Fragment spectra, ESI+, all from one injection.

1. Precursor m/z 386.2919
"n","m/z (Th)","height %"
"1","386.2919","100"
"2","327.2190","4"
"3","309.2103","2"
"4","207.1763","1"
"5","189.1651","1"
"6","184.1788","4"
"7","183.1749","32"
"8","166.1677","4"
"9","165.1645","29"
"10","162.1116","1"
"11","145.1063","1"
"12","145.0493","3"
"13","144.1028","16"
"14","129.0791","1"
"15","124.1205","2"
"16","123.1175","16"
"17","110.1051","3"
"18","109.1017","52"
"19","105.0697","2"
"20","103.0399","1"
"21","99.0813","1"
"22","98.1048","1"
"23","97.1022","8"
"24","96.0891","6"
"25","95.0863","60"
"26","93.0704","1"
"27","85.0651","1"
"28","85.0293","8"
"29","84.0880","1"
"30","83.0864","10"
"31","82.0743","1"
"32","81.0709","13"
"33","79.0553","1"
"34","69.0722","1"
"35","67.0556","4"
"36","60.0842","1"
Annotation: Likely formula C21H39NO5 ([M+H]+, ion C21H40NO5+). Elutes at 5.5 min.
Fragment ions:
67.0556 C5H7+
81.0709 C6H9+
83.0864 C6H11+
85.0293 C4H5O2+
95.0863 C7H11+
97.1022 C7H13+
109.1017 C8H13+
123.1175 C9H15+
144.1028 C7H14NO2+
145.0493 C6H9O4+
165.1645 C12H21+
183.1749 C12H23O+
327.2190 C18H31O5+
386.2919 precursor

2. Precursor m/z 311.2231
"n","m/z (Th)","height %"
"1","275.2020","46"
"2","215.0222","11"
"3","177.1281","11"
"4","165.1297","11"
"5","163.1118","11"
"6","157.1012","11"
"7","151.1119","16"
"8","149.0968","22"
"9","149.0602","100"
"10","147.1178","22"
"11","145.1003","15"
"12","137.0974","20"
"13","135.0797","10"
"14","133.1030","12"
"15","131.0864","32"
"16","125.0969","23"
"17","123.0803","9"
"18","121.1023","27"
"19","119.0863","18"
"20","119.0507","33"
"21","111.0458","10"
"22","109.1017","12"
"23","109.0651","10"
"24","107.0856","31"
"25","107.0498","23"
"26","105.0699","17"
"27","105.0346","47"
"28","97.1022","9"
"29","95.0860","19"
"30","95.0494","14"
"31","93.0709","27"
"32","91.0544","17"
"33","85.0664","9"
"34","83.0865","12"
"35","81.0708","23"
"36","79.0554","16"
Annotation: Ion formula C18H31O4+; adduct and structure open. This scan alone may not settle the call. Elutes at 5.5 min.
Fragment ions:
79.0554 C6H7+
81.0708 C6H9+
83.0865 C6H11+
85.0664 C5H9O+
91.0544 C7H7+
93.0709 C7H9+
95.0494 C6H7O+
95.0860 C7H11+
97.1022 C7H13+
105.0346 C7H5O+
105.0699 C8H9+
107.0498 C7H7O+
107.0856 C8H11+
109.0651 C7H9O+
109.1017 C8H13+
111.0458 C6H7O2+
119.0507 C8H7O+
119.0863 C9H11+
121.1023 C9H13+
123.0803 C8H11O+
125.0969 C8H13O+
131.0864 C10H11+
133.1030 C10H13+
135.0797 C9H11O+
137.0974 C9H13O+
145.1003 C11H13+
147.1178 C11H15+
149.0602 C9H9O2+
149.0968 C10H13O+
151.1119 C10H15O+
157.1012 C12H13+
163.1118 C11H15O+
165.1297 C11H17O+
177.1281 C12H17O+
275.2020 C18H27O2+

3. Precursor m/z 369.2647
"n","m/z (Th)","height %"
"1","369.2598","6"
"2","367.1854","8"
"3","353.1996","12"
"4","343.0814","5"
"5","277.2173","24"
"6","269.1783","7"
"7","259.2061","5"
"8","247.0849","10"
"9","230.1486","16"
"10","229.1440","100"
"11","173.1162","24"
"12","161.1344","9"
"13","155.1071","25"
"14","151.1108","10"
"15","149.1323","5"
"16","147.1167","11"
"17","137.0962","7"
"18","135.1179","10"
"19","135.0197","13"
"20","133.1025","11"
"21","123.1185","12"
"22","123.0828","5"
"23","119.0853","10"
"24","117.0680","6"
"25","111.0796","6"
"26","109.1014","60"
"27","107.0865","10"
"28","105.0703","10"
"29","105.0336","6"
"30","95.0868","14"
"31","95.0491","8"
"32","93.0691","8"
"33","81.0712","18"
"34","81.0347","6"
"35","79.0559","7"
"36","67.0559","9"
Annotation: Likely formula C21H36O5 ([M+H]+, ion C21H37O5+). Elutes at 5.5 min.
Fragment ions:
67.0559 C5H7+
79.0559 C6H7+
81.0347 C5H5O+
81.0712 C6H9+
93.0691 C7H9+
95.0491 C6H7O+
95.0868 C7H11+
105.0336 C7H5O+
105.0703 C8H9+
107.0865 C8H11+
109.1014 C8H13+
111.0796 C7H11O+
119.0853 C9H11+
123.0828 C8H11O+
123.1185 C9H15+
133.1025 C10H13+
135.1179 C10H15+
137.0962 C9H13O+
147.1167 C11H15+
149.1323 C11H17+
151.1108 C10H15O+
155.1071 C9H15O2+
161.1344 C12H17+
173.1162 C9H17O3+
229.1440 C12H21O4+
259.2061 C18H27O+
269.1783 C15H25O4+
277.2173 C18H29O2+

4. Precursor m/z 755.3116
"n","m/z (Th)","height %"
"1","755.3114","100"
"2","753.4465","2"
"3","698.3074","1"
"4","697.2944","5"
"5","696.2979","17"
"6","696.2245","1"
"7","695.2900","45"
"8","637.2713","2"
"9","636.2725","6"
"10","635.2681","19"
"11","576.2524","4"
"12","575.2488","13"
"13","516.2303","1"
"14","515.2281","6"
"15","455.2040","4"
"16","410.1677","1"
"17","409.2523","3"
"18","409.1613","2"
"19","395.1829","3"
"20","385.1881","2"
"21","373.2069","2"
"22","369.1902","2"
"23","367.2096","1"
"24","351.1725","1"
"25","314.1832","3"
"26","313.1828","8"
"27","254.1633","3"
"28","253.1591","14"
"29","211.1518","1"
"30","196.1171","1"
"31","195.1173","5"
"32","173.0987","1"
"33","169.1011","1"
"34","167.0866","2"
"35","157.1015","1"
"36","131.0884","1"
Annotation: Tentative composition C34H52NaO17+. Elutes at 5.5 min.
Fragment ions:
455.2040 C24H32NaO7+
575.2488 C28H40NaO11+
695.2900 C32H48NaO15+
755.3114 precursor

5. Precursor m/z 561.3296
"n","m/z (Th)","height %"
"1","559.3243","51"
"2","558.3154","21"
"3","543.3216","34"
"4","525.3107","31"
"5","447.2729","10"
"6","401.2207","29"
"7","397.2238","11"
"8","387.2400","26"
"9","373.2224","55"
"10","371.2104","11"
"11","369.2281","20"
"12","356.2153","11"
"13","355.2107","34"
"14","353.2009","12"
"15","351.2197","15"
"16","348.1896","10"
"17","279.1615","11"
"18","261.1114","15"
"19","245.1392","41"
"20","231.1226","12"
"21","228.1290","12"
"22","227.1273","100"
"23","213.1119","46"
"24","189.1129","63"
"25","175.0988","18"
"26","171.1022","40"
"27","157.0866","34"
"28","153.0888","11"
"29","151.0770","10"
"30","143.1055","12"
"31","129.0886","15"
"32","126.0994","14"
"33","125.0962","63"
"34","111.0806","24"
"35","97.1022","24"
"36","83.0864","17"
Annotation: Tentative composition C28H49O11+. Elutes at 5.6 min.
Fragment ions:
83.0864 C6H11+
97.1022 C7H13+
111.0806 C7H11O+
125.0962 C8H13O+
151.0770 C9H11O2+
157.0866 C8H13O3+
171.1022 C9H15O3+
175.0988 C8H15O4+
189.1129 C9H17O4+
213.1119 C11H17O4+
227.1273 C12H19O4+
231.1226 C11H19O5+
245.1392 C12H21O5+
261.1114 C15H17O4+
279.1615 C16H23O4+
351.2197 C20H31O5+
353.2009 C19H29O6+
355.2107 C19H31O6+
369.2281 C20H33O6+
371.2104 C19H31O7+
373.2224 C19H33O7+
387.2400 C20H35O7+
397.2238 C21H33O7+
401.2207 C20H33O8+
447.2729 C26H39O6+
525.3107 C28H45O9+
543.3216 C28H47O10+

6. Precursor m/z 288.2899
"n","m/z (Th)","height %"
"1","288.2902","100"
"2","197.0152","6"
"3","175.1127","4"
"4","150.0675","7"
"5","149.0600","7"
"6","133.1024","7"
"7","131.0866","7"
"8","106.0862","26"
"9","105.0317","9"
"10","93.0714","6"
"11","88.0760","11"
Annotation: Tentative composition C17H38NO2+. Elutes at 5.6 min.

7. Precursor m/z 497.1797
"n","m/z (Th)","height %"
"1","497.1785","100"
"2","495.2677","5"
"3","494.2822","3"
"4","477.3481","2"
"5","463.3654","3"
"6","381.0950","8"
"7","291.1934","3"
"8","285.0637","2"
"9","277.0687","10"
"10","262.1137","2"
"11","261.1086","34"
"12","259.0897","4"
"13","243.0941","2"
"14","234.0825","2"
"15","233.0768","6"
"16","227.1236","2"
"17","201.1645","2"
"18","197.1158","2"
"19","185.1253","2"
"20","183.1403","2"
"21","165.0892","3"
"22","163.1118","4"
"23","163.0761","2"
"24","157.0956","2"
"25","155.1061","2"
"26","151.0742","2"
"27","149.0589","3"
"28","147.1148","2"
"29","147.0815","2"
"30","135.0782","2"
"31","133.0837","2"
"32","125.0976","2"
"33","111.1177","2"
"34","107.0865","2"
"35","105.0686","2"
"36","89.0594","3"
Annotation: Likely formula C25H30O9 ([M+Na]+, ion C25H30NaO9+). Class: Benzene and substituted derivatives. This scan alone may not settle the call. Elutes at 5.6 min.
Fragment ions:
89.0594 C4H9O2+
107.0865 C8H11+
111.1177 C8H15+
125.0976 C8H13O+
135.0782 C7H12NaO+
147.0815 C10H11O+
151.0742 C7H12NaO2+
163.0761 C10H11O2+
165.0892 C8H14NaO2+
183.1403 C11H19O2+
197.1158 C9H18NaO3+
261.1086 C13H18NaO4+
277.0687 C12H14NaO6+
285.0637 C12H13O8+
381.0950 C19H18NaO7+
497.1785 precursor

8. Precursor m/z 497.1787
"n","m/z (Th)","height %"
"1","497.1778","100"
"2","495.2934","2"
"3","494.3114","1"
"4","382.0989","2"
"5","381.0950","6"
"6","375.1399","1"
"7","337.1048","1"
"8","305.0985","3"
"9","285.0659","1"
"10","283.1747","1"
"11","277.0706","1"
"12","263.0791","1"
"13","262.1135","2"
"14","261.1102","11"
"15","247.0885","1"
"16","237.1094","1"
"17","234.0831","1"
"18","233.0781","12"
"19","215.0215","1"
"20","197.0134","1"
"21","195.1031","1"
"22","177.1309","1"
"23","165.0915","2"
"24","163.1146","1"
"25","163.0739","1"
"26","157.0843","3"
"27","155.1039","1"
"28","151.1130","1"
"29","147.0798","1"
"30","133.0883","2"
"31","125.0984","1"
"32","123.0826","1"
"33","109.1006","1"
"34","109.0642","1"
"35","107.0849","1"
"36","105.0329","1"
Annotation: Tentative composition C25H30NaO9+. This scan alone may not settle the call. Elutes at 5.6 min.
Fragment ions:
123.0826 C8H11O+
125.0984 C8H13O+
133.0883 C6H13O3+
151.1130 C10H15O+
155.1039 C7H16NaO2+
157.0843 C6H14NaO3+
163.0739 C8H12NaO2+
163.1146 C11H15O+
195.1031 C11H15O3+
215.0215 C8H7O7+
233.0781 C11H14NaO4+
237.1094 C11H18NaO4+
261.1102 C13H18NaO4+
263.0791 C10H15O8+
305.0985 C14H18NaO6+
337.1048 C18H18NaO5+
375.1399 C18H24NaO7+
381.0950 C19H18NaO7+
497.1778 precursor

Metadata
Organism or sample type: Homo sapiens
Instrument: maXis
Preparation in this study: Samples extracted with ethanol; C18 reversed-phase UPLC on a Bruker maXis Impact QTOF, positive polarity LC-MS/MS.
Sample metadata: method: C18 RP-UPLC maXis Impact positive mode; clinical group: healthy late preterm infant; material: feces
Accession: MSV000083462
